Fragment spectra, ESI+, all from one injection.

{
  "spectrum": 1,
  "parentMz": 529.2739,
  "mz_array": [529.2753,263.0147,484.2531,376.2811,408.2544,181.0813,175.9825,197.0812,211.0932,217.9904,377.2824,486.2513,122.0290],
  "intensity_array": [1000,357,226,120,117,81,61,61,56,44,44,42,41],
  "ion": ["precursor","","C23H43NNaO4S2+ (loss of CH3NO)","C21H39NNaO3+","","","C5H6NO2S2+","C10H13O4+","","","","",""]
}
[M+Na]+ of C24H46N2O5S2; a weak lead is CCCCCCCCCCCCCCCCCC(=O)NC(CSSCC(N)C(=O)O)C(=O)O or something close to it. Class: Carboxylic acids and derivatives. Another ion of the same compound would help confirm this. (p = 0.59). RT = 7.4 min

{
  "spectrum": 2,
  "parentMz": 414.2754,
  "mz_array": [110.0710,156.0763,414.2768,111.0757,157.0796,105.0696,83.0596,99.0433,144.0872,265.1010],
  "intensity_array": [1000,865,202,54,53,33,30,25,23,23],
  "ion": ["C5H8N3+","C6H10N3O2+","precursor","","","","","","",""]
}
C24H36N3O3+; most likely C24H35N3O3 as [M+H]+. No structure assigned. Class: Carboxylic acids and derivatives. (p = 0.79). RT = 5.8 min

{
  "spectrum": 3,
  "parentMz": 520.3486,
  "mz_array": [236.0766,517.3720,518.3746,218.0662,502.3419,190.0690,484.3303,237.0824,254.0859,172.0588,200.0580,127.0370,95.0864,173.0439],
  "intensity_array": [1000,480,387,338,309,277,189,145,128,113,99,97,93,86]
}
No confident formula. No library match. RT = 7.9 min

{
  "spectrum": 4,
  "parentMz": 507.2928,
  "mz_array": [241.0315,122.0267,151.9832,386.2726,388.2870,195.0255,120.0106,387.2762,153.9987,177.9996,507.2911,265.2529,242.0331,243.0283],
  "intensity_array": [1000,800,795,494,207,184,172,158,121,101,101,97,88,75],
  "ion": ["","C3H8NO2S+","C3H6NO2S2+","C21H40NO3S+","C21H42NO3S+","","C3H6NO2S+","","C3H8NO2S2+","","precursor","","",""]
}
The ion is C24H47N2O5S2+. Class: Carboxylic acids and derivatives. (p = 0.99). RT = 7.4 min

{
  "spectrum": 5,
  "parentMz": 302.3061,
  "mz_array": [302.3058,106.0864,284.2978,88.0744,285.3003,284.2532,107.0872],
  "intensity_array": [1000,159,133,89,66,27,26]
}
The ion is C18H40NO2+. This scan alone may not settle the call. RT = 6.2 min

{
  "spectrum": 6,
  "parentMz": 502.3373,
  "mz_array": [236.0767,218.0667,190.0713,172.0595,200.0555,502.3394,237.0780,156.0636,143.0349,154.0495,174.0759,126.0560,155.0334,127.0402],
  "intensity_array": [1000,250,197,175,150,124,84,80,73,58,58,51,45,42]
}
By mass alone: 174.0759 C7H12NO4+, 154.0495 C7H8NO3+. No confident formula. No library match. RT = 8.0 min

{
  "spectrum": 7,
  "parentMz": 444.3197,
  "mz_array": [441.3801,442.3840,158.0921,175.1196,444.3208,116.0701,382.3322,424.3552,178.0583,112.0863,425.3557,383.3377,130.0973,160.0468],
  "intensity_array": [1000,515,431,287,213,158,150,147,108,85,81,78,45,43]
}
Tentative composition C24H43N3NaO3+. This scan alone may not settle the call. Some main peaks are unassigned, so the spectrum may be mixed. RT = 7.0 min

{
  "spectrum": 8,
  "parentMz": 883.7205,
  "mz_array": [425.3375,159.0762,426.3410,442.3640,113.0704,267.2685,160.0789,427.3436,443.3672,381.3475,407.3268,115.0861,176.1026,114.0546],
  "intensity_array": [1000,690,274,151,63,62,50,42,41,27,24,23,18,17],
  "ion": ["","C6H11N2O3+","","","C5H9N2O+","C18H35O+","","","","","","","",""]
}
C48H95N6O8+; most likely C24H47N3O4 as [2M+H]+. No structure assigned. Another ion of the same compound would help confirm this. (p = 0.79). RT = 8.0 min

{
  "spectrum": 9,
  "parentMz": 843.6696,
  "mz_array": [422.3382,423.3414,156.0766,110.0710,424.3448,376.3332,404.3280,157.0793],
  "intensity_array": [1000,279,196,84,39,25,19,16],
  "ion": ["","","C6H10N3O2+","C5H8N3+","","","",""]
}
C48H87N6O6+; most likely C24H43N3O3 as [2M+H]+. No structure assigned. Class: Carboxylic acids and derivatives. Another ion of the same compound would help confirm this. (p = 0.70). RT = 7.0 min

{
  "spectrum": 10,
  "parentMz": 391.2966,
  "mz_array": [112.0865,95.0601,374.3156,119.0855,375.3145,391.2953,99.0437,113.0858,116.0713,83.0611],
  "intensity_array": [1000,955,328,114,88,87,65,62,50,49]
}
Tentative composition C23H39N2O3+. Another ion of the same compound would help confirm this. Some main peaks are unassigned, so the spectrum may be mixed. RT = 6.0 min

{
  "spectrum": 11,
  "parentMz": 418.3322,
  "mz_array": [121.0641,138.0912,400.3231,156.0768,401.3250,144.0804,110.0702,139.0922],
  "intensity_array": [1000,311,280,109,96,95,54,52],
  "ion": ["C8H9O+","C8H12NO+","","","","C10H10N+","",""]
}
C26H44NO3+; most likely C26H43NO3 as [M+H]+. No structure assigned. Class: Phenols. (p = 0.79). RT = 8.0 min

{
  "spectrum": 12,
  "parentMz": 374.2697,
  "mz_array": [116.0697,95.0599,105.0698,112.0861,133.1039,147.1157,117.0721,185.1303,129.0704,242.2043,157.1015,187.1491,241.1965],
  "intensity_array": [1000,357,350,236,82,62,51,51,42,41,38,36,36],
  "ion": ["C5H10NO2+","","C8H9+","","","C11H15+","","","C10H9+","","","",""]
}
Tentative composition C23H36NO3+. Class: Carboxylic acids and derivatives. (p = 0.77). RT = 7.6 min

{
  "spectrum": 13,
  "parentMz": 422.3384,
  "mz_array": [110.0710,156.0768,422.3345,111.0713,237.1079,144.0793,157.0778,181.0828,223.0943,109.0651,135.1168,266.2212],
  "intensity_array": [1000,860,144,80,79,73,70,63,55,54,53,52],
  "ion": ["C5H8N3+","C6H10N3O2+","precursor","","","","","","","C7H9O+","C10H15+","C15H28N3O+"]
}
[M+H]+ of C24H43N3O3; a weak lead is 3-(1H-imidazol-5-yl)-2-(octadecanoylamino)propanoic acid, CCCCCCCCCCCCCCCCCC(=O)NC(Cc1cnc[nH]1)C(=O)O or something close to it. Class: Carboxylic acids and derivatives. (p = 0.65). RT = 7.5 min.
Ranked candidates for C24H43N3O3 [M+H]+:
- His-C18:0, CCCCCCCCCCCCCCCCCC(=O)NC(Cc1ncc[nH]1)C(=O)O, p=0.21
- 3-(1H-imidazol-5-yl)-2-(octadecanoylamino)propanoic acid, CCCCCCCCCCCCCCCCCC(=O)NC(Cc1cnc[nH]1)C(=O)O, p=0.12
- something else, p=0.67

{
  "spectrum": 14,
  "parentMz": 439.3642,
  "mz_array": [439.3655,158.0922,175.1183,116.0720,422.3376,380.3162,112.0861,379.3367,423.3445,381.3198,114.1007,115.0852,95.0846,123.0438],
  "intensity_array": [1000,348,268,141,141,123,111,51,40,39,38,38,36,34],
  "ion": ["precursor","C6H12N3O2+","C6H15N4O2+","","C24H44N3O3+ (loss of NH3)","C23H42NO3+ (loss of CH5N3)","C5H10N3+","","C24H45N3O3+•","","","","C7H11+",""]
}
A weak lead: FA 18:1 amide of arginine, C24H46N4O3, [M+H]+. (p = 0.50). RT = 6.6 min

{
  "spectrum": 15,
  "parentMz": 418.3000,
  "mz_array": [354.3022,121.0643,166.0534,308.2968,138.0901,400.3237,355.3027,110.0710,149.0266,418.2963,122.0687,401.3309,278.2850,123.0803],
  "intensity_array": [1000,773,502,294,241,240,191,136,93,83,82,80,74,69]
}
Tentative composition C22H44NO4S+. Another ion of the same compound would help confirm this. RT = 7.8 min

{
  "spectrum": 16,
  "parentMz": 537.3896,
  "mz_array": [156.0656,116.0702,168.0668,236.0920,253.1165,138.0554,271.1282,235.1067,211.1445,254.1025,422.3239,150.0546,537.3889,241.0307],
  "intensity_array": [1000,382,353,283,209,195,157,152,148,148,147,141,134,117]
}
By mass alone: 156.0656 C7H10NO3+, 116.0702 C5H10NO2+. No confident formula. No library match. RT = 8.1 min

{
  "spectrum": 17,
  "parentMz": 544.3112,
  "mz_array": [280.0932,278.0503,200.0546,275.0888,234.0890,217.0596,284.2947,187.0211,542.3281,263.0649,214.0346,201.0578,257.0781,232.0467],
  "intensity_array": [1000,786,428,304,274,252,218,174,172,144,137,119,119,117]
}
No confident formula. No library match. RT = 7.9 min

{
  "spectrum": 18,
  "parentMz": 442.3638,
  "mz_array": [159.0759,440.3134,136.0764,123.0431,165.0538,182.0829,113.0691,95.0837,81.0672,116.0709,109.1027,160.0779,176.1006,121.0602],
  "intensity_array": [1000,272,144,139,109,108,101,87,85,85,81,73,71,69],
  "ion": ["C6H11N2O3+","","","","C9H9O3+","","","","","C5H10NO2+","","","","C3H9N2O3+"]
}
C24H48N3O4+; most likely C24H47N3O4 as [M+H]+. No structure assigned. Class: Carboxylic acids and derivatives. (p = 0.90). RT = 7.9 min.
Ranked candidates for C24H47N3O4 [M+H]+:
- 5-(carbamoylamino)-2-(octadecanoylamino)pentanoic acid, CCCCCCCCCCCCCCCCCC(=O)NC(CCCNC(N)=O)C(=O)O (in silico), p=0.10
- something else, p=0.90

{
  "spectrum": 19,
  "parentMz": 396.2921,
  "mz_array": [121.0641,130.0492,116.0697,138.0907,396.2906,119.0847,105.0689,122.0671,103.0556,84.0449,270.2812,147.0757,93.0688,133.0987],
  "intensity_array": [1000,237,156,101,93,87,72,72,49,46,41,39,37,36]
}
By mass alone: 138.0907 C8H12NO+, 130.0492 C5H8NO3+, 121.0641 C8H9O+, 119.0847 C9H11+, 116.0697 C5H10NO2+. No confident formula. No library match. RT = 7.8 min

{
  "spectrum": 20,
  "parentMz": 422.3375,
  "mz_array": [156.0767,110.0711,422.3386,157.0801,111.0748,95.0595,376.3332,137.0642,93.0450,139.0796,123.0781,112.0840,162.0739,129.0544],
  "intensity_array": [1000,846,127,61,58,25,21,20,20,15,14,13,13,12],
  "ion": ["C6H10N3O2+","C5H8N3+","precursor","","","","","","","","","","",""]
}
[M+H]+ of C24H43N3O3; a weak lead is 3-(1H-imidazol-5-yl)-2-(octadecanoylamino)propanoic acid, CCCCCCCCCCCCCCCCCC(=O)NC(Cc1cnc[nH]1)C(=O)O or something close to it. Class: Carboxylic acids and derivatives. (p = 0.66). RT = 6.9 min.
Ranked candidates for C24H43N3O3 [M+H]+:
- His-C18:0, CCCCCCCCCCCCCCCCCC(=O)NC(Cc1ncc[nH]1)C(=O)O, p=0.21
- 3-(1H-imidazol-5-yl)-2-(octadecanoylamino)propanoic acid, CCCCCCCCCCCCCCCCCC(=O)NC(Cc1cnc[nH]1)C(=O)O, p=0.12
- something else, p=0.67

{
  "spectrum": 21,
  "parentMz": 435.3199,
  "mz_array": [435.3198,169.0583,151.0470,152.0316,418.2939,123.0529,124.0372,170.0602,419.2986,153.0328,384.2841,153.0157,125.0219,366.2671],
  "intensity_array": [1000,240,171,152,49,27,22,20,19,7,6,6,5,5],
  "ion": ["precursor","C5H10N2NaO3+","C5H8N2NaO2+","C5H7NNaO3+","","","C4H7NNaO2+","","","","","","",""]
}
[M+Na]+ of C23H44N2O4; a weak lead is N-Stearoyl glutamine, CCCCCCCCCCCCCCCCCC(=O)NC(CCC(N)=O)C(=O)O or something close to it. Class: Carboxylic acids and derivatives. (p = 0.53). RT = 8.1 min.
Ranked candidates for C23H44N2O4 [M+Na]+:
- N-Stearoyl glutamine, CCCCCCCCCCCCCCCCCC(=O)NC(CCC(N)=O)C(=O)O, p=0.53
- something else, p=0.47

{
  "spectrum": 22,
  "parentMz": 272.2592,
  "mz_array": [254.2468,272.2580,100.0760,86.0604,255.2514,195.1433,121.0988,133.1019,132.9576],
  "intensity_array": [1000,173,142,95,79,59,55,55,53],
  "ion": ["C16H32NO+ (loss of H2O)","precursor","C5H10NO+","C4H8NO+","","","","",""]
}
C16H34NO2+; most likely C16H33NO2 as [M+H]+. No structure assigned. (p = 0.80). RT = 5.7 min.
Ranked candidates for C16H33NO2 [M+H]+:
- CCCCCCCCCCCCN1CCOC(O)C1 (in silico), p=0.11
- something else, p=0.89

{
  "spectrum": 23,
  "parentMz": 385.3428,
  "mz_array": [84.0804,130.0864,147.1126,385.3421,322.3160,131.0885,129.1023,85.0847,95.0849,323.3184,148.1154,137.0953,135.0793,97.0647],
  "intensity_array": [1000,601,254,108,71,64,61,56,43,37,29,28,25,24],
  "ion": ["C5H10N+","C6H12NO2+","C6H15N2O2+","precursor","","","C6H13N2O+","","C7H11+","","","","",""]
}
C22H45N2O3+; most likely C22H44N2O3 as [M+H]+. No structure assigned. Class: Carboxylic acids and derivatives. (p = 0.96). RT = 6.7 min.
Ranked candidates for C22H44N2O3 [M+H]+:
- 2-amino-6-(hexadecanoylamino)hexanoic acid, CCCCCCCCCCCCCCCC(=O)NCCCCC(N)C(=O)O, p=0.18
- Lys-C16:0, CCCCCCCCCCCCCCCC(=O)NC(CCCCN)C(=O)O, p=0.12
- something else, p=0.70

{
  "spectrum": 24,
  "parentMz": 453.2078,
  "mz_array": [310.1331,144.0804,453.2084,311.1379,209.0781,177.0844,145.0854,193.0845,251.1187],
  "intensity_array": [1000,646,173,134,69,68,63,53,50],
  "ion": ["C21H16N3+","C10H10N+","precursor","","","","","",""]
}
Tentative composition C31H25N4+. (p = 0.71). RT = 5.7 min.
Ranked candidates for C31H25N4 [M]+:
- c1ccc2c(CC[n+]3cc(-c4c[nH]c5ccccc45)cc(-c4c[nH]c5ccccc45)c3)c[nH]c2c1, p=0.30
- something else, p=0.70

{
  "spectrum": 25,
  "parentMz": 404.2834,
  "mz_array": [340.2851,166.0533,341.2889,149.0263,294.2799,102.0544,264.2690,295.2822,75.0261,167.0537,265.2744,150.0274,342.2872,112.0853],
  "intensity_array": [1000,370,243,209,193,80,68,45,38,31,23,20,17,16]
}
C21H42NO4S+; most likely C21H41NO4S as [M+H]+. No structure assigned. RT = 7.5 min

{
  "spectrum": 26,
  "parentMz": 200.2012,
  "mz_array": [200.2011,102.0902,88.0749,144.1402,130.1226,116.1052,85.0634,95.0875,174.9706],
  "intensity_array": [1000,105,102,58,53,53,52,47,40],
  "ion": ["precursor","C5H12NO+ (loss of C7H14)","C4H10NO+","","C7H16NO+ (loss of C5H10)","","","",""]
}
[M+H]+ of C12H25NO; probably Dodecanamide, CCCCCCCCCCCC(N)=O or a near isomer. Class: Fatty Acyls. This scan alone may not settle the call. (p = 0.78). RT = 6.9 min.
Ranked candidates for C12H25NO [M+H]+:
- Dodecanamide, CCCCCCCCCCCC(N)=O, p=0.78
- something else, p=0.22

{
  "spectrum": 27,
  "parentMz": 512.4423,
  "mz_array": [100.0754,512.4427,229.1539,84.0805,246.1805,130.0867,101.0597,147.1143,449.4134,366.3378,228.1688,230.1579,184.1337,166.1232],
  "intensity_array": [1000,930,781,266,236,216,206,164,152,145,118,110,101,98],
  "ion": ["C5H10NO+","precursor","C11H21N2O3+","C5H10N+","C11H24N3O3+","C6H12NO2+","C5H9O2+","","","","","","",""]
}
Tentative composition C29H58N3O4+. (p = 0.68). RT = 7.3 min.
Ranked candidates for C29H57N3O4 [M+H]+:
- CCCCCCCCCCCCCCCCCC(=O)NC(C(=O)NC(CCCCN)C(=O)O)C(C)C, p=0.40
- something else, p=0.60

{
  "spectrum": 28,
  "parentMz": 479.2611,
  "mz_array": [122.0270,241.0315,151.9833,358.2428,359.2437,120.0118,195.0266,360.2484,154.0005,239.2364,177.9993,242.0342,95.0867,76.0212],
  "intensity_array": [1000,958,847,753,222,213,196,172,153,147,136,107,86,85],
  "ion": ["C3H8NO2S+","","C3H6NO2S2+","","","C3H6NO2S+","C13H7S+","","","C16H31O+","C5H8NO2S2+","","","C2H6NS+"]
}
[M+H]+ of C22H42N2O5S2; probably CCCCCCCCCCCCCCCC(=O)NC(CSSCC(N)C(=O)O)C(=O)O or a near isomer. Class: Carboxylic acids and derivatives. (p = 0.76). RT = 6.8 min.
Ranked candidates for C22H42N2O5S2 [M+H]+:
- CCCCCCCCCCCCCCCC(=O)NC(CSSCC(N)C(=O)O)C(=O)O, p=0.76
- something else, p=0.24

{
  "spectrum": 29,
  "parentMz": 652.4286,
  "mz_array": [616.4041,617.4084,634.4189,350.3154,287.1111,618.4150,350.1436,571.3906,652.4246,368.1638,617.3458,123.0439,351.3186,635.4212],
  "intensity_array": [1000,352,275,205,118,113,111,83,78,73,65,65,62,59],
  "ion": ["C33H54N5O6+ (loss of 2 H2O)","","","C21H40N3O+","C13H19O7+","","C12H22N4O8+•","","precursor","","","","",""]
}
Tentative composition C33H58N5O8+. (p = 0.66). RT = 6.6 min

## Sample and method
Acquired on: maXis
Method: LC-MS/MS positive mode, maXis Q-ToF
Run type: standard
Material: synthetic N-acyl amide mixture from C18:0 fatty acid
Title: Synthetic mixtures of acyl amides
Keywords: acyl amides, lipid
